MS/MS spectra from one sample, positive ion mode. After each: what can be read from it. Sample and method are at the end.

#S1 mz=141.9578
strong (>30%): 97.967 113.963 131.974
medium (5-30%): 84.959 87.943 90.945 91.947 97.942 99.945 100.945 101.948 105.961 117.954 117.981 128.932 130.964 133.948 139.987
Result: Reads as inorganic or metal-containing ion. Retention 7.6 min.

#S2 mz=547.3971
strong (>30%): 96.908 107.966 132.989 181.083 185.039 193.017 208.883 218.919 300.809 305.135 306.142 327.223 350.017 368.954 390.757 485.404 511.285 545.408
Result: Fragment formulas: 305.135 C17H21O5+, 181.083 C10H13O3+. Ion formula probably C33H55O6+. Much of the strong signal is not assigned to this ion. Retention 7.2 min.

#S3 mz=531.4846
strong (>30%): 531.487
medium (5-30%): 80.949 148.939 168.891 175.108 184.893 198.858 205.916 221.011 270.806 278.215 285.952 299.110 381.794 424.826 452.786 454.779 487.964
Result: The ion is C32H64N2NaO2+. Another ion of the same compound would help confirm this. Retention 7.1 min.

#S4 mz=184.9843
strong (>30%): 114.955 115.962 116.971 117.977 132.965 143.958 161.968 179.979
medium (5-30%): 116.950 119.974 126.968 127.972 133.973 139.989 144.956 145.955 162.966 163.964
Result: Reads as inorganic or metal-containing ion. Retention 7.5 min.

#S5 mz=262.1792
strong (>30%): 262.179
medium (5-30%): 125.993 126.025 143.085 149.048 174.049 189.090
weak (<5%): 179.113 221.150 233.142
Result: Ion formula probably C16H24NO2+. A better scan would help confirm this. Retention 7.5 min.

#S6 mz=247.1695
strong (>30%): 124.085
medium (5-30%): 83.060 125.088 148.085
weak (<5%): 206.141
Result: Ion formula probably C16H23O2+. A better scan would help confirm this. Much of the strong signal is not assigned to this ion. Retention 7.4 min.

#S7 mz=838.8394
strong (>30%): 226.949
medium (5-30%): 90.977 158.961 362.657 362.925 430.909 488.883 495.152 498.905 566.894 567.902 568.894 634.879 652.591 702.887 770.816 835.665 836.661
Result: Probably not a sample metabolite as such: salt cluster ion, C12H12O24Na13+. A better scan would help confirm this. Retention 7.5 min.

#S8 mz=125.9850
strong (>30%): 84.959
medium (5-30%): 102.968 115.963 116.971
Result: Reads as inorganic or metal-containing ion. Retention 7.5 min.

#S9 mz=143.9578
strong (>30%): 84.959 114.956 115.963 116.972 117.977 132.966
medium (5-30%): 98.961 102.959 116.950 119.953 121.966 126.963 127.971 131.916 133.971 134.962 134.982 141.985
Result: Reads as inorganic or metal-containing ion. Retention 7.5 min.

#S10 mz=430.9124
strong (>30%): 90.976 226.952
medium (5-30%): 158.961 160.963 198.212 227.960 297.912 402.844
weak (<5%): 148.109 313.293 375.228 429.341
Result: Reads as inorganic or metal-containing ion. Retention 7.5 min.

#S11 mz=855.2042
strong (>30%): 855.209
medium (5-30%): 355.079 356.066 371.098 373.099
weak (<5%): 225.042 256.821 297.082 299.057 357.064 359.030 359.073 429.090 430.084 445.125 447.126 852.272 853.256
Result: Reads as siloxane background ion. A better scan would help confirm this. Retention 6.8 min.

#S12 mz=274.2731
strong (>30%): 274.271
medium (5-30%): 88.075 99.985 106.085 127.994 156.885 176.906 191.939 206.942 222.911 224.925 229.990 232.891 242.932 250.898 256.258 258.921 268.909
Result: Peaks explained: 106.085 C4H12NO2+, 88.075 C4H10NO+. Ion formula probably C16H36NO2+. Retention 7.5 min.

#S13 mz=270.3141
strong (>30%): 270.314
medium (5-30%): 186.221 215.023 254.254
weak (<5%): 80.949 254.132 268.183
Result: Ion formula probably C18H40N+. Retention 7.1 min.

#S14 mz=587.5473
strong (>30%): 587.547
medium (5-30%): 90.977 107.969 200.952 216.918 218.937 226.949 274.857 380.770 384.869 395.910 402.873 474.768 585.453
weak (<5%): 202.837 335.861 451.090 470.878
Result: The ion is C36H72N2NaO2+. Another ion of the same compound would help confirm this. Retention 7.4 min.

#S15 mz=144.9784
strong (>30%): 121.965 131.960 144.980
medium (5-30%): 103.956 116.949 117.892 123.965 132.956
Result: Reads as inorganic or metal-containing ion. Retention 7.4 min.

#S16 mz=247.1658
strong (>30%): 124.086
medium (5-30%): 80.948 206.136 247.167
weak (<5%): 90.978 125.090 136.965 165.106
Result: Ion formula probably C12H19N6+. A better scan would help confirm this. Retention 7.3 min.

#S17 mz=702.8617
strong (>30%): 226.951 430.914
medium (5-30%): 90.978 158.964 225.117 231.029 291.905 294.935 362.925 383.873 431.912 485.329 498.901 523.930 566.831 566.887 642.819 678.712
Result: Probably not a sample metabolite as such: salt cluster ion, C10H6O16F6Na9+. Retention 7.5 min.

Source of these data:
Mass spectrometer: maXis
This injection: run type: blank
Study: DrugMetabolism
Accession: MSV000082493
